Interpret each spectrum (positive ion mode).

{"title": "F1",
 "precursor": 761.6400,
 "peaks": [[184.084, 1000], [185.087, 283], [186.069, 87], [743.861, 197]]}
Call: Tentative composition C43H88N2O6P+. What was isolated is the M+2 isotope of that ion. RT = 1325 s

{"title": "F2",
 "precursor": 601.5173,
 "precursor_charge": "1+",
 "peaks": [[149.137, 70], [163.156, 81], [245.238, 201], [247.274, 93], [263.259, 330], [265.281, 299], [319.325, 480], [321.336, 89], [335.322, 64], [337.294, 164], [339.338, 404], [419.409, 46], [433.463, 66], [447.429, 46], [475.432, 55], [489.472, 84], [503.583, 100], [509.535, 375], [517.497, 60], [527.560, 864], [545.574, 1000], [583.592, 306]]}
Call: Tentative composition C39H69O4+. This scan alone may not settle the call. Some main peaks are unassigned, so the spectrum may be mixed. RT = 1352 s

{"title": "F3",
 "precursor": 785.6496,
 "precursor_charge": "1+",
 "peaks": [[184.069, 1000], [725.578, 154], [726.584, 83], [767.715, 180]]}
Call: Composition C45H90N2O6P+; not identified further. RT = 1320 s

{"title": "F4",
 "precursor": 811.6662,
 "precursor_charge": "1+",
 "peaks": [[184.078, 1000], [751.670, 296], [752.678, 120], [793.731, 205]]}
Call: Tentative composition C47H92N2O6P+. Some main peaks are unassigned, so the spectrum may be mixed. RT = 1349 s

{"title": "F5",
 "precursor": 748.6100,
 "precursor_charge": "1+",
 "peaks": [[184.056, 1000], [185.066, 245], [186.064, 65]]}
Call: Tentative composition C42H85NO7P+. What was isolated is the M+2 isotope of that ion. RT = 1302 s

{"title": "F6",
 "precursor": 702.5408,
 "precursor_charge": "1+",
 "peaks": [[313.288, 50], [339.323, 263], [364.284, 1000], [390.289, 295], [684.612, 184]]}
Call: Tentative composition C39H77NO7P+. This scan alone may not settle the call. RT = 1309 s.
Peaks: 364.284 = C22H38NO3+ | 313.288 = C23H37+

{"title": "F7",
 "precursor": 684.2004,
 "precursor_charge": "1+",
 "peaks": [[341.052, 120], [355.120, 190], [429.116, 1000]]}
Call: Likely siloxane background ion. This scan alone may not settle the call. RT = 1309 s

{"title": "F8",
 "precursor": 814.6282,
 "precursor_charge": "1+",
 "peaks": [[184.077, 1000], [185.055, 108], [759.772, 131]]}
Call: Composition C46H89NO8P+; not identified further. RT = 1344 s

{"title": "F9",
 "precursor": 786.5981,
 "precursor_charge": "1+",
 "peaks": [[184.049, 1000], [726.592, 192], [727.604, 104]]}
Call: Tentative composition C44H85NO8P+. RT = 1296 s

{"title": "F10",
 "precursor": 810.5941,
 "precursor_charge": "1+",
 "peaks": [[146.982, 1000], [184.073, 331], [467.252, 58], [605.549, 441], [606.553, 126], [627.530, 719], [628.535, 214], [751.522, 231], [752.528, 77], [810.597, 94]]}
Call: Composition C44H86NNaO8P+; not identified further. This scan alone may not settle the call. RT = 1323 s.
Peaks: 810.597 = precursor | 751.522 = C41H77NaO8P+ | 627.530 = C39H72NaO4+ | 605.549 = C39H73O4+ | 467.252 = C23H41NaO6P+ | 146.982 = C2H5NaO4P+

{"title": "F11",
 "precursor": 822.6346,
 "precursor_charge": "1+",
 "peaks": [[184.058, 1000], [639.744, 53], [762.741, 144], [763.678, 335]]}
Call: Tentative composition C48H89NO7P+. This scan alone may not settle the call. RT = 1314 s

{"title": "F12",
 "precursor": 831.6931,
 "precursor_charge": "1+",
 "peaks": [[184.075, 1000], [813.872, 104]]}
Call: Ion C47H96N2O7P+, likely [M+H]+ of C47H95N2O7P; structure open. This scan alone may not settle the call. RT = 1354 s.
Peaks: 184.075 = C12H10NO+

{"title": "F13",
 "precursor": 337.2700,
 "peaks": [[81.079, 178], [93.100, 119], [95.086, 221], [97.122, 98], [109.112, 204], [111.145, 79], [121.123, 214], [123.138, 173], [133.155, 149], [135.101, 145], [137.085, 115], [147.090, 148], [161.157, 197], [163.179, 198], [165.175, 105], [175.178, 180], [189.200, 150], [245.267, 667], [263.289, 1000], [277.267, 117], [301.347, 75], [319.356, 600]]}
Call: By mass alone: 135.101 C6H15O3+, 95.086 C7H11+. No formula scored well. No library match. RT = 1355 s

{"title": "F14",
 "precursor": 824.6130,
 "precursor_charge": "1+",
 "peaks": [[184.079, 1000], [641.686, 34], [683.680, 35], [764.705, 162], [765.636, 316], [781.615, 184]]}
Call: Tentative composition C47H87NO8P+. This scan alone may not settle the call. Some main peaks are unassigned, so the spectrum may be mixed. RT = 1297 s

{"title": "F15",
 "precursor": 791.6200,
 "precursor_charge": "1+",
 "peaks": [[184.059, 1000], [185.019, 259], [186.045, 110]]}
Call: Tentative composition C47H84NO8+. What was isolated is the M+1 isotope of that ion. RT = 1329 s

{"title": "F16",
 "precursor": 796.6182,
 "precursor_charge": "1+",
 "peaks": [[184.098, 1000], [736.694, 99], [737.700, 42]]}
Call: Tentative composition C46H87NO7P+. RT = 1314 s

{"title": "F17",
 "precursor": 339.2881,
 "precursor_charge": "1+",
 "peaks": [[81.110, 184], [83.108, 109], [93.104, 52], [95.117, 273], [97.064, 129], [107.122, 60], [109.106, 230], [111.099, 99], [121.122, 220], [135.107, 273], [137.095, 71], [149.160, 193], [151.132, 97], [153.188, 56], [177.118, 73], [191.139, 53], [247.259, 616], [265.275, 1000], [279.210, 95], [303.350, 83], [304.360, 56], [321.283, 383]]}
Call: Tentative composition C21H39O3+. RT = 1355 s

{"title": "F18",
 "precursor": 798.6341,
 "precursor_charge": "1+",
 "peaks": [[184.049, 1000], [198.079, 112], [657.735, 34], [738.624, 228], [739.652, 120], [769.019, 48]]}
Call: Tentative composition C46H89NO7P+. This scan alone may not settle the call. RT = 1321 s

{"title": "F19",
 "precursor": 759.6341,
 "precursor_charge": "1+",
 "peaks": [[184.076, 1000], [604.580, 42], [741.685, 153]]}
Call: Likely the lipid SM 38:1;O2 (C43H87N2O6P, [M+H]+). RT = 1342 s

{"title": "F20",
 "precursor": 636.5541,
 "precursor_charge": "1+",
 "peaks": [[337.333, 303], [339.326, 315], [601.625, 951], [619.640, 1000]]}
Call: Likely inorganic or metal-containing ion. RT = 1352 s

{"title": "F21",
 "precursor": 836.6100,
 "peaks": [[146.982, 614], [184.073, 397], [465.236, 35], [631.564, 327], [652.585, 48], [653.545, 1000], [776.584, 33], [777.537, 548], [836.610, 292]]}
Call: Tentatively the lipid PC 38:2 (C46H88NO8P, [M+Na]+). Another ion of the same compound would help confirm this. RT = 1347 s.
Peaks: 836.610 = precursor | 777.537 = C43H79NaO8P+ | 631.564 = C41H75O4+ | 146.982 = C2H5NaO4P+

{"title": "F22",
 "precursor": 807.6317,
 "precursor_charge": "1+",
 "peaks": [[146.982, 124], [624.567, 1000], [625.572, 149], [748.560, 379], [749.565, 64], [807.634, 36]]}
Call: Tentatively the lipid SM 40:2;O2 (C45H89N2O6P, [M+Na]+). RT = 1337 s.
Peaks: 807.634 = precursor | 748.560 = C42H80NNaO6P+ | 146.982 = C2H5NaO4P+

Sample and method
Source: Homo sapiens
Acquired on: LTQ Velos ETD
Preparation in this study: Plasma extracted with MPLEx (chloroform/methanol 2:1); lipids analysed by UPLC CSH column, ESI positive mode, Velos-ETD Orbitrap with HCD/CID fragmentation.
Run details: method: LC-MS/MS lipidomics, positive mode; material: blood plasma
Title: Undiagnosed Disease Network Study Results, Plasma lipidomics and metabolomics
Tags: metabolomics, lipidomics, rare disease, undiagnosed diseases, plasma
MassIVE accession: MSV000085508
